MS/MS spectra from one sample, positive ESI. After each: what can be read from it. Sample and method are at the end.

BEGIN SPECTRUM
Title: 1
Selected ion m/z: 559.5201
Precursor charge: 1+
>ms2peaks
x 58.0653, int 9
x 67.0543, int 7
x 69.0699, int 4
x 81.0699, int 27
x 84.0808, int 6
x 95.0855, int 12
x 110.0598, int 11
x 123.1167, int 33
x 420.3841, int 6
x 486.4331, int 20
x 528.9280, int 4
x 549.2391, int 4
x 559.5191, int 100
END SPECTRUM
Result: Tentatively the lipid FA 18:2 amide (C18H33NO, [2M+H]+). Another ion of the same compound would help confirm this. RT 8.3 min.
Fragment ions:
  58.0653 C3H8N+
  67.0543 C5H7+
  69.0699 C5H9+
  81.0699 C6H9+
  84.0808 C5H10N+
  95.0855 C7H11+
  110.0598 C6H8NO+
  123.1167 C9H15+
  420.3841 C27H50NO2+
  559.5191 precursor

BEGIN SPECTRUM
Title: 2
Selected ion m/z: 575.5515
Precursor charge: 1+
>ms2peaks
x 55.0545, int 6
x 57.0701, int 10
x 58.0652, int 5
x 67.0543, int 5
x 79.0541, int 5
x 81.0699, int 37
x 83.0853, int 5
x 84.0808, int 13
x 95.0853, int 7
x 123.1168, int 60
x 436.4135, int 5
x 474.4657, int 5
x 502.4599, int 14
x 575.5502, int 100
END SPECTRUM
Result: Best ion formula, uncertain: C37H71N2O2+. RT 8.5 min.
Possible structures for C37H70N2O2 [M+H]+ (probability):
  CCCCCCCCCCCCCCCCCCCCCCCCC1CC(=O)N(C2CC(C)(C)NC(C)(C)C2)C1=O (in silico) (0.12)
  none of these (0.88)
Fragment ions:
  55.0545 C4H7+
  57.0701 C4H9+
  58.0652 C3H8N+
  67.0543 C5H7+
  79.0541 C6H7+
  81.0699 C6H9+
  83.0853 C6H11+
  84.0808 C5H10N+
  95.0853 C7H11+
  123.1168 C9H15+
  436.4135 C28H54NO2+
  474.4657 C32H60NO+
  502.4599 C33H60NO2+
  575.5502 precursor

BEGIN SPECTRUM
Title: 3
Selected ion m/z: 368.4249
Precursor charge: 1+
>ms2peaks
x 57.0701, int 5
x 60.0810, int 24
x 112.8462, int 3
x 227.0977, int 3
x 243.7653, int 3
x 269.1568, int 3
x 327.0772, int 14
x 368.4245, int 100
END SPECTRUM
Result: Best ion formula, uncertain: C25H54N+. RT 8.1 min.
Possible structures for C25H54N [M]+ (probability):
  docosyl(trimethyl)azanium, CCCCCCCCCCCCCCCCCCCCCC[N+](C)(C)C (0.19)
  none of these (0.81)
Fragment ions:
  57.0701 C4H9+
  60.0810 C3H10N+
  368.4245 precursor

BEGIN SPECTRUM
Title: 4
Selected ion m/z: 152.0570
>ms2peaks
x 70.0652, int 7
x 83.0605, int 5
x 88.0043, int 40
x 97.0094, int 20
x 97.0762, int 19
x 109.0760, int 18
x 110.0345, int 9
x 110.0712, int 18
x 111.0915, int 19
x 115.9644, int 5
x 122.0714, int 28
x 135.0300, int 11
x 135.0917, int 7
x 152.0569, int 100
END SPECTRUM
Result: Composition C5H6N5O+; not identified further. RT 8.6 min.

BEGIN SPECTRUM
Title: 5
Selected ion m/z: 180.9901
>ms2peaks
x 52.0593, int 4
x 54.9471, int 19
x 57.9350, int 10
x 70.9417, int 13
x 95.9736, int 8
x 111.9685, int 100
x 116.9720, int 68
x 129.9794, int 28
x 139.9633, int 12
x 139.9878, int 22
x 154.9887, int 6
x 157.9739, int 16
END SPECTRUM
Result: Likely inorganic or metal-containing ion. RT 8.5 min.

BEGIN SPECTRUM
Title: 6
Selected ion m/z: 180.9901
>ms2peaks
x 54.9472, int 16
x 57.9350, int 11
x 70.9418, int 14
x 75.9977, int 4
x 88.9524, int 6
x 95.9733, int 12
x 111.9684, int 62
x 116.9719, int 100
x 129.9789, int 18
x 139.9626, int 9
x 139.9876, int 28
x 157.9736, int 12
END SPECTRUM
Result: Likely inorganic or metal-containing ion. RT 8.1 min.

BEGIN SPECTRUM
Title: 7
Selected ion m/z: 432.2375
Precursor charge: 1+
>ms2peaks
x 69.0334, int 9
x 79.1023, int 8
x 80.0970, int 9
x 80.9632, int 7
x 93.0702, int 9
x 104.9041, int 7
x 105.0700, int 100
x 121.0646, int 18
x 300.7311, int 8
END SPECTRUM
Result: Best ion formula, uncertain: C24H34NO6+. RT 6.0 min.
Fragment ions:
  69.0334 C4H5O+
  93.0702 C7H9+
  105.0700 C8H9+
  121.0646 C8H9O+

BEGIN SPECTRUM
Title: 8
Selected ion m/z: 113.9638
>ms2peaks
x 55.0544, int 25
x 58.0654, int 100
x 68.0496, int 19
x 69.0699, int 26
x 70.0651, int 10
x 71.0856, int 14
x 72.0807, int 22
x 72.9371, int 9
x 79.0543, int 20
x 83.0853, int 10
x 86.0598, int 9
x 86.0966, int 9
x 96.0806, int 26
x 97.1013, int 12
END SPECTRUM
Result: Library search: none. No formula scored well. RT 7.9 min.

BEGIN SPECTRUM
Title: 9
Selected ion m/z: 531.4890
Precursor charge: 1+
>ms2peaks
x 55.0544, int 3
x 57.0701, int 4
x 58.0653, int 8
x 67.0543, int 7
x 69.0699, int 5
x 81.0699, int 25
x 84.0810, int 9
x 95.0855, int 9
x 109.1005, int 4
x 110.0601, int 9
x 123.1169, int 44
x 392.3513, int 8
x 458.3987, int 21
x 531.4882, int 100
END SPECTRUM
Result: Likely formula C34H62N2O2 ([M+H]+, ion C34H63N2O2+). RT 8.1 min.
Fragment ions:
  55.0544 C4H7+
  57.0701 C4H9+
  58.0653 C3H8N+
  67.0543 C5H7+
  69.0699 C5H9+
  81.0699 C6H9+
  84.0810 C5H10N+
  95.0855 C7H11+
  109.1005 C8H13+
  110.0601 C6H8NO+
  123.1169 C9H15+
  392.3513 C25H46NO2+
  458.3987 C30H52NO2+
  531.4882 precursor

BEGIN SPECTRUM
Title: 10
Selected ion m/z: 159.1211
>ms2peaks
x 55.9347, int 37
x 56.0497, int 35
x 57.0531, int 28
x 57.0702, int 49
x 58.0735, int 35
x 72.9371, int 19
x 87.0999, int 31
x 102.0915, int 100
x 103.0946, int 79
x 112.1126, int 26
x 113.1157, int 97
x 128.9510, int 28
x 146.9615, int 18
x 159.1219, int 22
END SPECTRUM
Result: Composition C8H16NO2+; not identified further. The selected precursor is its M+1 isotope peak. RT 6.0 min.

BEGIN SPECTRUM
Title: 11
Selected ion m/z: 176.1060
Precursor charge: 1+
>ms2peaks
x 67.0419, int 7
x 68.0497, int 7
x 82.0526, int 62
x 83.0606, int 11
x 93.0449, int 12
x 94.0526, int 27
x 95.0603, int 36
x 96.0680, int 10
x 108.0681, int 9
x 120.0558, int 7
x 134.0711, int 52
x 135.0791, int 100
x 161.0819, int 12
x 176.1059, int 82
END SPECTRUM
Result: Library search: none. No formula scored well. Low-mass fragments fit 134.0711 C7H8N3+, 120.0558 C6H6N3+, 68.0497 C4H6N+. RT 8.0 min.

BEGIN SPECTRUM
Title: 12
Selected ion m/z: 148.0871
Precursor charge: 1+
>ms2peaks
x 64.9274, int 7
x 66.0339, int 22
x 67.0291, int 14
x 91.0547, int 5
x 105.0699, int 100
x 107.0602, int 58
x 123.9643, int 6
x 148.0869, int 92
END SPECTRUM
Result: Composition C8H10N3+; not identified further. RT 8.0 min.

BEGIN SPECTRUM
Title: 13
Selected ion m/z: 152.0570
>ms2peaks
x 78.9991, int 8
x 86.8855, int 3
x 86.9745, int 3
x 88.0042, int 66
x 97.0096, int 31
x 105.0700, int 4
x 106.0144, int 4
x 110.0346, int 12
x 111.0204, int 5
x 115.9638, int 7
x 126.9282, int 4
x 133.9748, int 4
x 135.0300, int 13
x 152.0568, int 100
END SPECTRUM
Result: Composition C5H6N5O+; not identified further. RT 8.2 min.

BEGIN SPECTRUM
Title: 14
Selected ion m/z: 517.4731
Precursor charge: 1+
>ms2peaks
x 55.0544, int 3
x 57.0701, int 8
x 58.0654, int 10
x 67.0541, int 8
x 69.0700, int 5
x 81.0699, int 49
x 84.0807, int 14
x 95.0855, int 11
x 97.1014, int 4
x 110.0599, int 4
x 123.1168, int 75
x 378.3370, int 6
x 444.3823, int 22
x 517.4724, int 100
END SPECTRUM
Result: Likely formula C33H60N2O2 ([M+H]+, ion C33H61N2O2+). A better scan would help confirm this. RT 8.1 min.
Possible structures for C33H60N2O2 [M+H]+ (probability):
  CCCCCCCCCCCCCCCCCCC=CC1CC(=O)N(C2CC(C)(C)NC(C)(C)C2)C1=O (in silico) (0.10)
  none of these (0.90)
Fragment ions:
  55.0544 C4H7+
  57.0701 C4H9+
  58.0654 C3H8N+
  67.0541 C5H7+
  69.0700 C5H9+
  81.0699 C6H9+
  84.0807 C5H10N+
  95.0855 C7H11+
  97.1014 C7H13+
  110.0599 C6H8NO+
  123.1168 C9H15+
  378.3370 C24H44NO2+
  444.3823 C29H50NO2+
  517.4724 precursor

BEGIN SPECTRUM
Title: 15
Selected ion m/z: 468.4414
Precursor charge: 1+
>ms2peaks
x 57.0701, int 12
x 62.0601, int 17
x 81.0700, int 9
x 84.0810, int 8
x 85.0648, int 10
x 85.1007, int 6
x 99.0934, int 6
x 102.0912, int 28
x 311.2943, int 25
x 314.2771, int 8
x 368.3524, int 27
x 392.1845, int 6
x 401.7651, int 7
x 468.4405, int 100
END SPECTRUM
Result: [M+H]+ of C29H57NO3; a weak lead is CCCCCCCCCCCCCCCCCC(=O)OCCN1C(C)(C)CC(O)CC1(C)C or something close to it. RT 7.7 min.
Possible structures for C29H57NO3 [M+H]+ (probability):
  CCCCCCCCCCCCCCCCCC(=O)OCCN1C(C)(C)CC(O)CC1(C)C (0.68)
  none of these (0.32)
Fragment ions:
  57.0701 C4H9+
  62.0601 C2H8NO+
  81.0700 C6H9+
  84.0810 C5H10N+
  85.0648 C5H9O+
  85.1007 C6H13+
  102.0912 C5H12NO+
  311.2943 C20H39O2+
  368.3524 C23H46NO2+
  468.4405 precursor

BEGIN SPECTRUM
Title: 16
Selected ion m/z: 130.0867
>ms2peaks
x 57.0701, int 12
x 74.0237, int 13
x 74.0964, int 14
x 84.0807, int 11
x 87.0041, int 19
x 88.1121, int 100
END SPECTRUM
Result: Likely formula C6H11NO2 ([M+H]+, ion C6H12NO2+). RT 6.2 min.

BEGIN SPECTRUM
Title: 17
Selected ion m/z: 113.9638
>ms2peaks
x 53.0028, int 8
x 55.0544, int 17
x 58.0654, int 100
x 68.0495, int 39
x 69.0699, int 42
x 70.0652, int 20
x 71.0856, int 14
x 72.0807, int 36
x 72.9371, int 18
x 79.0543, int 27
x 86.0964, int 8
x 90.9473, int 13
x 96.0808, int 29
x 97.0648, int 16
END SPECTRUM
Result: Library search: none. No formula scored well. RT 7.4 min.

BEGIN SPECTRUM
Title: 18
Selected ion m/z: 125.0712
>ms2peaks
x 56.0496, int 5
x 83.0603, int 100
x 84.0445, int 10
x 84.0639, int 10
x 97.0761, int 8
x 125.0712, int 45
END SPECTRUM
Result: Likely formula C6H8N2O ([M+H]+, ion C6H9N2O+). RT 8.0 min.
Fragment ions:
  56.0496 C3H6N+
  83.0603 C4H7N2+
  84.0445 C4H6NO+
  97.0761 C5H9N2+
  125.0712 precursor

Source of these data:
Mass spectrometer: Q Exactive
Run type: blank
Study: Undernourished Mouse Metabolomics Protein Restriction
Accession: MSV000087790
